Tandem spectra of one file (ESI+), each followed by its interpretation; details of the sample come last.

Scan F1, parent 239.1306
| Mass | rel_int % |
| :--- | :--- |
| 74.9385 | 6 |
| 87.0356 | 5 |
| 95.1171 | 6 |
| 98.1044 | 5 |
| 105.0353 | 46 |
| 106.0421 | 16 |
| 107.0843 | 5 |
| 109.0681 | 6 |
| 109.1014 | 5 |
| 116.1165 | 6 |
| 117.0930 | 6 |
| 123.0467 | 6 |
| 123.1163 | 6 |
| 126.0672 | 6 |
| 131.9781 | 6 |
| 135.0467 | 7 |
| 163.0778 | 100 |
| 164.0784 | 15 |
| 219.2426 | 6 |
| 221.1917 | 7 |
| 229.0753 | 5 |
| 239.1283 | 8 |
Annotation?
Best ion formula, uncertain: C13H19O4+. Estimated probability 0.54. Retention 5.8 min.
Annotated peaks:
239.1283 precursor
163.0778 C10H11O2+
135.0467 C8H7O2+
123.1163 C9H15+
123.0467 C7H7O2+
117.0930 C6H13O2+
109.1014 C8H13+
105.0353 C7H5O+
Ranked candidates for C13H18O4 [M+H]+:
0.35 1-(2-hydroxypropoxy)propan-2-yl benzoate, CC(O)COCC(C)OC(=O)c1ccccc1
0.04 1-(1-hydroxypropan-2-yloxy)propan-2-yl benzoate, CC(CO)OCC(C)OC(=O)c1ccccc1
0.61 something else

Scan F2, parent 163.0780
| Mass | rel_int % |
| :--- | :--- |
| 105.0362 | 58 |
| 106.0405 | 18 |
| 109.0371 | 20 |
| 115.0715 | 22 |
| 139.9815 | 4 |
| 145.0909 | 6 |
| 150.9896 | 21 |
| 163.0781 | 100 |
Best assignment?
The ion is C10H11O2+. This scan alone may not settle the call. Retention 5.7 min.

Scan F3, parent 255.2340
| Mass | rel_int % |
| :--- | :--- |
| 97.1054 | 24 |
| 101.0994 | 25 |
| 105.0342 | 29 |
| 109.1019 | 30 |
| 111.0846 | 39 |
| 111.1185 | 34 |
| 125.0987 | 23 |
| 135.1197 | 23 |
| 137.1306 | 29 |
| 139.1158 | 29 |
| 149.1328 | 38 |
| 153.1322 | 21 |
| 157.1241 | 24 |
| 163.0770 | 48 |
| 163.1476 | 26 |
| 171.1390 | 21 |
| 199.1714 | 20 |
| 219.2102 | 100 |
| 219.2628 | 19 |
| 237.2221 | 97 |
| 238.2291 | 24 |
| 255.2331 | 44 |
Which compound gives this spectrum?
The ion is C16H31O2+. Retention 6.0 min.

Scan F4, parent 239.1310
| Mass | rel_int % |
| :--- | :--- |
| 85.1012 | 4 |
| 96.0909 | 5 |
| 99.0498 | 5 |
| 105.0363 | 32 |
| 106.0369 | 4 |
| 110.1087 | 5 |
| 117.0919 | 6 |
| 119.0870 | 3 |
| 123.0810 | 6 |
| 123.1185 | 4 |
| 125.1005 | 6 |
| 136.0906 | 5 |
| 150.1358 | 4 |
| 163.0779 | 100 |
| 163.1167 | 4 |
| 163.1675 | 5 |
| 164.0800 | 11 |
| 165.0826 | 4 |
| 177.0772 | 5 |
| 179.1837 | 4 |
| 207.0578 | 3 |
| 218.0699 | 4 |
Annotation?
C13H19O4+; most likely C13H18O4 as [M+H]+. No structure assigned. This scan alone may not settle the call. Estimated probability 0.81. Retention 5.8 min.
Annotated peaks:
163.0779 C10H11O2+
123.0810 C8H11O+
117.0919 C6H13O2+
85.1012 C6H13+
Ranked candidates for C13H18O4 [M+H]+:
0.24 1-(2-hydroxypropoxy)propan-2-yl benzoate, CC(O)COCC(C)OC(=O)c1ccccc1
0.05 1-(1-hydroxypropan-2-yloxy)propan-2-yl benzoate, CC(CO)OCC(C)OC(=O)c1ccccc1
0.71 something else

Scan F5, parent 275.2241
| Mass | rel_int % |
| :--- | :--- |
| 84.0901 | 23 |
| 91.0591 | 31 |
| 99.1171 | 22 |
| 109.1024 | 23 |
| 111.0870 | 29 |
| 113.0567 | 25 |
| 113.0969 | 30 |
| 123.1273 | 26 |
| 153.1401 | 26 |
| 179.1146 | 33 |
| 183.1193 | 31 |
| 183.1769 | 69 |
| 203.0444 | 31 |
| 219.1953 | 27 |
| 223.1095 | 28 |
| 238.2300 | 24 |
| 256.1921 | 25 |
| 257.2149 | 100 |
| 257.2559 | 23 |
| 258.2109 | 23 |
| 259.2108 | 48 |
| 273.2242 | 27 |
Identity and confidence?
Probably MG 12:0, C15H30O4, as [M+H]+. Much of the strong signal is not assigned to this ion. Retention 5.9 min.

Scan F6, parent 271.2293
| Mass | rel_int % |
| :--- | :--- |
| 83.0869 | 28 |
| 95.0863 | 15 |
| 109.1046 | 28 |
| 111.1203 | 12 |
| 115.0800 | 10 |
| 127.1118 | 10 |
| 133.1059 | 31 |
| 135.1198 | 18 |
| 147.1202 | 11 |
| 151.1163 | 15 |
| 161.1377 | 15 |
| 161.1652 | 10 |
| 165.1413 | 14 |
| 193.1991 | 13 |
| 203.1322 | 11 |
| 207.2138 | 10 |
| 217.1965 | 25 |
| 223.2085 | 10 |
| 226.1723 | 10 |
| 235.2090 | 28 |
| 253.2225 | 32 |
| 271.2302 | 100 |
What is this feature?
Best ion formula, uncertain: C16H31O3+. Retention 5.9 min.

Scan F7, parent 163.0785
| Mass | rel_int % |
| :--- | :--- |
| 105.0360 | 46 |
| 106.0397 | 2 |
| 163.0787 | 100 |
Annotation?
Candidate ion formulas, none certain: C7H15O2S+ (38% of fragment height). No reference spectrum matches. Retention 6.0 min.

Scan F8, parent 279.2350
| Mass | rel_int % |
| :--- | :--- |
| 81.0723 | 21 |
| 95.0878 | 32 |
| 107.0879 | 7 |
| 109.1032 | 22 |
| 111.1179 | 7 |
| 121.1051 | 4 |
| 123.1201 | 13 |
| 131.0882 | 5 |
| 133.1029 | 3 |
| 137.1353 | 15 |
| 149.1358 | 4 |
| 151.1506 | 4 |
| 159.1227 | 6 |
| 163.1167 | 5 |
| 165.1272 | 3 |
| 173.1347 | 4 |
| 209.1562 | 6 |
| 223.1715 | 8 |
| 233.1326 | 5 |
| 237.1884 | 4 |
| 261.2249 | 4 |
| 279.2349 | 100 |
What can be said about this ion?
Probably FA 18:3, C18H30O2, as [M+H]+. Estimated probability 0.80. Retention 5.9 min.
Annotated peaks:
279.2349 precursor
261.2249 C18H29O+
237.1884 C15H25O2+
223.1715 C14H23O2+
209.1562 C13H21O2+
165.1272 C11H17O+
151.1506 C11H19+
137.1353 C10H17+
133.1029 C10H13+
131.0882 C10H11+
111.1179 C8H15+
109.1032 C8H13+
107.0879 C8H11+
95.0878 C7H11+

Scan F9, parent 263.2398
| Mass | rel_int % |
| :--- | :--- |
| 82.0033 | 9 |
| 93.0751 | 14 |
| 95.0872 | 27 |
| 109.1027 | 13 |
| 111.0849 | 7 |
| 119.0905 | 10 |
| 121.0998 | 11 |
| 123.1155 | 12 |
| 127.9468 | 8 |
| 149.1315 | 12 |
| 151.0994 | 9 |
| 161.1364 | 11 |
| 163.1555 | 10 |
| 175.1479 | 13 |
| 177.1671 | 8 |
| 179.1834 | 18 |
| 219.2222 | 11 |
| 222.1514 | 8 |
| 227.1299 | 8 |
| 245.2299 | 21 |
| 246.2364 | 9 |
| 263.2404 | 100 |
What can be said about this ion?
The ion is C18H31O+. Retention 6.2 min.

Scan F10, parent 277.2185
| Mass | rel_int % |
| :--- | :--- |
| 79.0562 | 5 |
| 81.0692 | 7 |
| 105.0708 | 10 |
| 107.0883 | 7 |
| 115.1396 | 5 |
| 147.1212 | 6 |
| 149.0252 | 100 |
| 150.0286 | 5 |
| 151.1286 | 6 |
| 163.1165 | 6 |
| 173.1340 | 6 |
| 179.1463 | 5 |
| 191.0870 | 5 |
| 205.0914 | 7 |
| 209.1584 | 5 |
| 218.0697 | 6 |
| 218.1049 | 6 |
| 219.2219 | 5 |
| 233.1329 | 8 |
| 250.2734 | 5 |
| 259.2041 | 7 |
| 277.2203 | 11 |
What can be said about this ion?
Best ion formula, uncertain: C18H29O2+. Much of the strong signal is not assigned to this ion. Retention 6.2 min.

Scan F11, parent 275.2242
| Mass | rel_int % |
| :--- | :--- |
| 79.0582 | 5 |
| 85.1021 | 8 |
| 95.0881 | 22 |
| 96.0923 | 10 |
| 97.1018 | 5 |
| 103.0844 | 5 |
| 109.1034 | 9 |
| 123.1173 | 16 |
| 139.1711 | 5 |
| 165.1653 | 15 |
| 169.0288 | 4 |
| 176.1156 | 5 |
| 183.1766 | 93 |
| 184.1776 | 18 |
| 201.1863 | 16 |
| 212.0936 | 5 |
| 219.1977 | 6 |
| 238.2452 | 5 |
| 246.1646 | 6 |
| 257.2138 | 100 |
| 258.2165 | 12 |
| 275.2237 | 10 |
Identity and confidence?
Probably MG 12:0, C15H30O4, as [M+H]+. Estimated probability 0.89. Retention 5.8 min.
Annotated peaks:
275.2237 precursor
257.2138 C15H29O3+
219.1977 C12H27O3+
201.1863 C12H25O2+
183.1766 C12H23O+
165.1653 C12H21+
123.1173 C9H15+
109.1034 C8H13+
97.1018 C7H13+
85.1021 C6H13+

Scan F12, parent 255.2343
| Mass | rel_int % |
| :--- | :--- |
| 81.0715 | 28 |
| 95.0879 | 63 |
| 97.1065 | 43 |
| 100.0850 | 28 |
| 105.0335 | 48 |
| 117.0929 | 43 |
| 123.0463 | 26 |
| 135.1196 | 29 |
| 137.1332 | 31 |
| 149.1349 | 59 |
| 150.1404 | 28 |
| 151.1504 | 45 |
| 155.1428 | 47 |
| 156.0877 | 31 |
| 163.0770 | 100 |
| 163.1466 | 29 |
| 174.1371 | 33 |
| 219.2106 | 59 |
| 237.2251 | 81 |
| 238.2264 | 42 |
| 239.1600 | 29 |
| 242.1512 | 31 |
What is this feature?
Best ion formula, uncertain: C16H31O2+. Much of the strong signal is not assigned to this ion. Retention 6.0 min.

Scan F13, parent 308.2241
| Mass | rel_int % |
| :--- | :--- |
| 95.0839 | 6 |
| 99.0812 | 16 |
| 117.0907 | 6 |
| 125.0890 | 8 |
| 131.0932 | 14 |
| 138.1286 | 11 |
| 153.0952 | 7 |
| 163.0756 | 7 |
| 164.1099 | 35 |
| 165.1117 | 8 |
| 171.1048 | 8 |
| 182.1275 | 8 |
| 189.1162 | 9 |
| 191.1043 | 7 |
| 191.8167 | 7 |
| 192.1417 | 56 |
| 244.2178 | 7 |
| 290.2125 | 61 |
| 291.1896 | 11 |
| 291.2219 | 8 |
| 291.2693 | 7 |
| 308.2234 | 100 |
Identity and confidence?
Best ion formula, uncertain: C18H30NO3+. Estimated probability 0.79. Retention 5.7 min.
Annotated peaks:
308.2234 precursor
290.2125 C18H28NO2+
192.1417 C12H18NO+
171.1048 C9H15O3+
164.1099 C10H14NO+
163.0756 C10H11O2+
138.1286 C9H16N+
117.0907 C6H13O2+
99.0812 C6H11O+

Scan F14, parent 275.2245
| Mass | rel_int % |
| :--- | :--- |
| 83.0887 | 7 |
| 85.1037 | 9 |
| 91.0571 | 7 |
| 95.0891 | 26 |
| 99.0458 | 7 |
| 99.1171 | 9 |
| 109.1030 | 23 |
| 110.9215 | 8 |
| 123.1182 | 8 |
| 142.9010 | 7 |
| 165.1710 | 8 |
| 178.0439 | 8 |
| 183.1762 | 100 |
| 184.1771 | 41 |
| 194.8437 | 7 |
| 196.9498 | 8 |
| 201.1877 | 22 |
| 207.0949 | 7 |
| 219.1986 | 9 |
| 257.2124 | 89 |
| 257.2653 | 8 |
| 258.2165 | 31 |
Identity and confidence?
A weak lead: MG 12:0, C15H30O4, [M+H]+. This scan alone may not settle the call. Estimated probability 0.69. Retention 5.8 min.
Annotated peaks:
257.2124 C15H29O3+
219.1986 C12H27O3+
201.1877 C12H25O2+
183.1762 C12H23O+
123.1182 C9H15+
109.1030 C8H13+
99.1171 C7H15+
99.0458 C5H7O2+

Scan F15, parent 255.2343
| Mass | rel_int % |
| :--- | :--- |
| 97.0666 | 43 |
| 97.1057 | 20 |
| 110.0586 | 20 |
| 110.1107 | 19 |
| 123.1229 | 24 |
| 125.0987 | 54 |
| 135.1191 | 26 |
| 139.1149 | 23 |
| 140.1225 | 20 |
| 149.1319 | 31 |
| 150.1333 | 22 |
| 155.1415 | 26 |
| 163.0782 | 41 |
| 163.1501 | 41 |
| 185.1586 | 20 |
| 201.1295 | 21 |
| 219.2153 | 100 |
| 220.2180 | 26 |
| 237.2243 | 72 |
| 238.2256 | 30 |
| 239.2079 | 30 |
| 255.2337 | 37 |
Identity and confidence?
The ion is C16H31O2+. Retention 5.9 min.

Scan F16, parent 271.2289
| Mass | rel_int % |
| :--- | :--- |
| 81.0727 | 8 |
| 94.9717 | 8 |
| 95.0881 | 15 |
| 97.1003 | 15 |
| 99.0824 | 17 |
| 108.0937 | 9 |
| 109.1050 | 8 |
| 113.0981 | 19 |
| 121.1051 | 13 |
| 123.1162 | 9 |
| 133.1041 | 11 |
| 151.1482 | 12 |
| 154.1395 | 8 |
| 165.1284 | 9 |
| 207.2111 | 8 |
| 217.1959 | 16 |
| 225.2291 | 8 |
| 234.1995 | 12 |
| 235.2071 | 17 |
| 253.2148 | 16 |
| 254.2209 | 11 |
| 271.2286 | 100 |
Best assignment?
Best ion formula, uncertain: C16H31O3+. Retention 6.0 min.

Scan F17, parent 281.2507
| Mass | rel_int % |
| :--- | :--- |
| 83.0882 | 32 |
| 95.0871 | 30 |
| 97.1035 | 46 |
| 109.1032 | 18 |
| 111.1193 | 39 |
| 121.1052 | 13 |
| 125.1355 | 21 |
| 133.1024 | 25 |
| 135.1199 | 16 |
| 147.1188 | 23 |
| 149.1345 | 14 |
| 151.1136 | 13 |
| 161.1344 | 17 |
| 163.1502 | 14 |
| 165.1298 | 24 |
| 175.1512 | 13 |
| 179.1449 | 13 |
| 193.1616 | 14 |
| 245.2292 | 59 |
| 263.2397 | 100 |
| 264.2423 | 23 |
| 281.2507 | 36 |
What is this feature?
C18H33O2+; most likely C18H32O2 as [M+H]+. No structure assigned. Likely class: Fatty Acyls. Estimated probability 0.84. Retention 6.2 min.
Annotated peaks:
281.2507 precursor
263.2397 C18H31O+
245.2292 C18H29+
193.1616 C13H21O+
179.1449 C12H19O+
165.1298 C11H17O+
163.1502 C12H19+
151.1136 C10H15O+
149.1345 C11H17+
147.1188 C11H15+
133.1024 C10H13+
111.1193 C8H15+
109.1032 C8H13+
97.1035 C7H13+
95.0871 C7H11+

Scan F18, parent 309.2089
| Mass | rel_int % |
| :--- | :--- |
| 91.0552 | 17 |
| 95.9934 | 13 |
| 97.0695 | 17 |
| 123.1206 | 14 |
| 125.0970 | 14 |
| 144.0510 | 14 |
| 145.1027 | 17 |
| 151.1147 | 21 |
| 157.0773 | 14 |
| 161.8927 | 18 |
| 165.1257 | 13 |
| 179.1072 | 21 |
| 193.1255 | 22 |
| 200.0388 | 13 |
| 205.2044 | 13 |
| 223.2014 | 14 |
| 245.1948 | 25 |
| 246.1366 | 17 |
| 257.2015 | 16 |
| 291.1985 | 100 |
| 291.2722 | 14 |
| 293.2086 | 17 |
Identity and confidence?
Best ion formula, uncertain: C18H29O4+. Retention 6.0 min.

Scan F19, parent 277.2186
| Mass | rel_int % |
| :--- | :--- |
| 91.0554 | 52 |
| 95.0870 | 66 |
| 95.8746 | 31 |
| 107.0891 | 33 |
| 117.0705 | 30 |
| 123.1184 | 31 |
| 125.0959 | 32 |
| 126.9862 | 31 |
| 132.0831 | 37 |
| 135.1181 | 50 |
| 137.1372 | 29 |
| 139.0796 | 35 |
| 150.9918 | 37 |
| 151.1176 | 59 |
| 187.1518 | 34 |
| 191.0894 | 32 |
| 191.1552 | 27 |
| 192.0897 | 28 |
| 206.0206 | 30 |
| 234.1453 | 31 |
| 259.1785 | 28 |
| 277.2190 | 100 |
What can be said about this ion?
Best ion formula, uncertain: C18H29O2+. Retention 6.2 min.

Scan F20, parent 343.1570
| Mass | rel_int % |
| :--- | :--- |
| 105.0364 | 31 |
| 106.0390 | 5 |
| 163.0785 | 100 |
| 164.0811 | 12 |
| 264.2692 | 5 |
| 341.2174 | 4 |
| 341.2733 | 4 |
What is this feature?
Tentatively Di(propylene glycol) dibenzoate, CC(COCC(C)OC(=O)c1ccccc1)OC(=O)c1ccccc1 or a related isomer (C20H22O5, [M+H]+). This scan alone may not settle the call. Estimated probability 0.67. Retention 6.4 min.
Annotated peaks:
163.0785 C10H11O2+
Ranked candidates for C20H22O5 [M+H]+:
0.44 Di(propylene glycol) dibenzoate, CC(COCC(C)OC(=O)c1ccccc1)OC(=O)c1ccccc1
0.06 3-(3-benzoyloxypropoxy)propyl benzoate, O=C(OCCCOCCCOC(=O)c1ccccc1)c1ccccc1
0.06 2-(2-benzoyloxypropoxy)propyl benzoate, CC(COC(=O)c1ccccc1)OCC(C)OC(=O)c1ccccc1
0.44 something else

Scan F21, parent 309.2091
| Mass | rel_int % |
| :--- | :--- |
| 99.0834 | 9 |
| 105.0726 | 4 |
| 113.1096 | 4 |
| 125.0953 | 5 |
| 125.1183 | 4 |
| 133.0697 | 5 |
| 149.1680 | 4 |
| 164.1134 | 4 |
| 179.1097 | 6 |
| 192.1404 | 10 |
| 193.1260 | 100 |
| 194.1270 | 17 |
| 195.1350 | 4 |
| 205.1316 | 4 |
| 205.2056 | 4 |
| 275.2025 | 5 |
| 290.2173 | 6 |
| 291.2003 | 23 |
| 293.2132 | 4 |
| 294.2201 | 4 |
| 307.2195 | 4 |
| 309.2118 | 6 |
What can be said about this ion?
A weak lead: FA 18:4;O2, C18H28O4, [M+H]+. This scan alone may not settle the call. Estimated probability 0.59. Retention 5.8 min.
Annotated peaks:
309.2118 precursor
291.2003 C18H27O3+
193.1260 C12H17O2+
179.1097 C11H15O2+

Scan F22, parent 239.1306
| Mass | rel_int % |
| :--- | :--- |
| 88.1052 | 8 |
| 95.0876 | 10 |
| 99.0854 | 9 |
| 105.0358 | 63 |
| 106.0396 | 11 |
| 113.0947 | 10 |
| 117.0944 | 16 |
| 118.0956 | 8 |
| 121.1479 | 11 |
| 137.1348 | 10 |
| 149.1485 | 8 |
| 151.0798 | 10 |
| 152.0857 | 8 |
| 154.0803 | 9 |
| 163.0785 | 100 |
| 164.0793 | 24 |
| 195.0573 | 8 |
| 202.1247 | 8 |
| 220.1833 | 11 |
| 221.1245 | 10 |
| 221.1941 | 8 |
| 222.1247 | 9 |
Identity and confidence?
Best ion formula, uncertain: C13H19O4+. Estimated probability 0.57. Retention 5.8 min.
Annotated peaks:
163.0785 C10H11O2+
137.1348 C10H17+
105.0358 C7H5O+
95.0876 C7H11+
Ranked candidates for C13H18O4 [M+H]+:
0.37 1-(2-hydroxypropoxy)propan-2-yl benzoate, CC(O)COCC(C)OC(=O)c1ccccc1
0.63 something else

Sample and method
Species: Homo sapiens
Acquired on: maXis
Preparation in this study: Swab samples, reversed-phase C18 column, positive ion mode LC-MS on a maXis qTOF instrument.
Run details: material: swab, mouth; method: C18 column, positive mode, maXis
Title: Surferbiome Morocco
Tags: surferbiome, americangut
